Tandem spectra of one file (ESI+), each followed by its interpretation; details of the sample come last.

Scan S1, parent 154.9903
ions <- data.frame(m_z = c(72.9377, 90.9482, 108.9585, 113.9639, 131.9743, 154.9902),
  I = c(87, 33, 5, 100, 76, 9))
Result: Likely inorganic or metal-containing ion. It comes off at 8.8 min.

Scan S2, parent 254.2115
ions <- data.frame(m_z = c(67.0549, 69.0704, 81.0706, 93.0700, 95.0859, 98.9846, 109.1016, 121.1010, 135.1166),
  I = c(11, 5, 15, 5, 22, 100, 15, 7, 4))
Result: The ion is C15H28NO2+. Much of the strong signal is not assigned to this ion. It comes off at 8.7 min.

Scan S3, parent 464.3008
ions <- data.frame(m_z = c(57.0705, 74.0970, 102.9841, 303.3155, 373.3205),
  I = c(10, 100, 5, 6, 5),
  annotation = c("C4H9+", NA, NA, NA, NA))
Result: Tentative composition C26H42NO6+. This scan alone may not settle the call. It comes off at 8.8 min.

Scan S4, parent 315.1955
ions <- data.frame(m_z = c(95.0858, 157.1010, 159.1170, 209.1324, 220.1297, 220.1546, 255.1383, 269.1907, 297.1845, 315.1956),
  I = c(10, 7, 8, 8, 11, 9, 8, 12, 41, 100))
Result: The ion is C20H27O3+. It comes off at 8.9 min.

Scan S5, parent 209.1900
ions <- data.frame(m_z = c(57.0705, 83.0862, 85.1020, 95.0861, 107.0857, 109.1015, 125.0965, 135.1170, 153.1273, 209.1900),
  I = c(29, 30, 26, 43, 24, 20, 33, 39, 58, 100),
  annotation = c("C4H9+", "C6H11+", "C6H13+", "C7H11+", "C8H11+", "C8H13+", "C8H13O+ (loss of C6H12)", "C10H15+ (loss of C4H10O)", "C10H17O+ (loss of C4H8)", "C14H25O+ (precursor)"))
Result: The ion is C14H25O+. It comes off at 8.8 min.
Ranked candidates for C14H26O2 [M+H-H2O]+: 0.30 2,4,7,9-Tetramethyl-5-decyne-4,7-diol, CC(C)CC(C)(O)C#CC(C)(O)CC(C)C | 0.70 none of these

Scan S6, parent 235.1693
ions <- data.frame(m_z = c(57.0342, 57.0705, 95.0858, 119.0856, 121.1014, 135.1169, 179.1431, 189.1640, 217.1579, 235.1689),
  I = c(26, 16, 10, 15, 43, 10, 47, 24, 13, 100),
  annotation = c("C3H5O+", "C4H9+", "C7H11+", "C9H11+", "C9H13+", "C10H15+", "C12H19O+ (loss of C3H4O)", "C14H21+ (loss of CH2O2)", NA, "C15H23O2+ (precursor)"))
Result: Likely formula C15H22O2 ([M+H]+, ion C15H23O2+). It comes off at 8.8 min.

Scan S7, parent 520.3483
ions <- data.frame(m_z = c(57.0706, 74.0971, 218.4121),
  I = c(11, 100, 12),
  annotation = c("C4H9+", NA, NA))
Result: Tentative composition C26H50NO9+. This scan alone may not settle the call. It comes off at 8.9 min.

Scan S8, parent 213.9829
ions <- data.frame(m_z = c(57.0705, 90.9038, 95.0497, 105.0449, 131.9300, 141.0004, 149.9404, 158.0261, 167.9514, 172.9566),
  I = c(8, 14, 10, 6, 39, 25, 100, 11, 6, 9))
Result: Likely inorganic or metal-containing ion. This scan alone may not settle the call. It comes off at 8.7 min.

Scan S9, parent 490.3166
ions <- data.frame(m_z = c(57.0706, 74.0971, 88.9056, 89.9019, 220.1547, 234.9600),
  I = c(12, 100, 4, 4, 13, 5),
  annotation = c("C4H9+", "C4H12N+", NA, NA, "C10H22NO4+", NA))
Result: Tentative composition C28H44NO6+. It comes off at 8.8 min.

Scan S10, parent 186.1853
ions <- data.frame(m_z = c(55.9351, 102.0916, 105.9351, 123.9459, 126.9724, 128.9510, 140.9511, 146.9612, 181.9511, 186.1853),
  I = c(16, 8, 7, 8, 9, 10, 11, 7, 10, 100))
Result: The ion is C11H24NO+. It comes off at 8.8 min.

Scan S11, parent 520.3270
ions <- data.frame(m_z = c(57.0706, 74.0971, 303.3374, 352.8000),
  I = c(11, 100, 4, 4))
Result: Candidate ion formulas, none certain: C29H46NO7+ 0.32. By mass alone: 74.0971 C4H12N+. It comes off at 8.8 min.

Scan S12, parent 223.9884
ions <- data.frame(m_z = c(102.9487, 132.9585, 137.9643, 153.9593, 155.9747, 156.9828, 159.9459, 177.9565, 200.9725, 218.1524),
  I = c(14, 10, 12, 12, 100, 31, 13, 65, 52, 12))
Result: Likely inorganic or metal-containing ion. It comes off at 8.9 min.

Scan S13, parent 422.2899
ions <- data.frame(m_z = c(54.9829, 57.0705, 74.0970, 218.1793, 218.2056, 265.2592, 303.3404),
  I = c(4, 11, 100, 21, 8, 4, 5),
  annotation = c(NA, "C4H9+", "C4H12N+", NA, NA, NA, NA))
Result: Tentative composition C24H40NO5+. This scan alone may not settle the call. It comes off at 8.6 min.

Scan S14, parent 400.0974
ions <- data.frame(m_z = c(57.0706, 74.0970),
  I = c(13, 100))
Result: Candidate ion formulas, none certain: C17H23NO6PS+ 0.08. By mass alone: 74.0970 C4H12N+. It comes off at 8.7 min.

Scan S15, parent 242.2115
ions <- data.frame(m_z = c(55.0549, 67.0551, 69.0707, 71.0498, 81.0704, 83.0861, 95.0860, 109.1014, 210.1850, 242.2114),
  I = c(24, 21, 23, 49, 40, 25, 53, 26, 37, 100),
  annotation = c("C4H7+", "C5H7+", "C5H9+", "C4H7O+", "C6H9+", "C6H11+", "C7H11+", "C8H13+", "C13H24NO+ (loss of CH4O)", "C14H28NO2+ (precursor)"))
Result: [M+H]+ of C14H27NO2; a weak lead is methyl (Z)-13-aminotridec-8-enoate, COC(=O)CCCCCCC=CCCCCN or something close to it. It comes off at 8.7 min.
Ranked candidates for C14H27NO2 [M+H]+: 0.51 methyl (Z)-13-aminotridec-8-enoate, COC(=O)CCCCCCC=CCCCCN | 0.49 none of these

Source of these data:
Source given for the study: environmental samples
Acquired on: Q Exactive
Setting: shipboard incubation experiment
Method: LC-MS/MS positive mode, Q Exactive
Material: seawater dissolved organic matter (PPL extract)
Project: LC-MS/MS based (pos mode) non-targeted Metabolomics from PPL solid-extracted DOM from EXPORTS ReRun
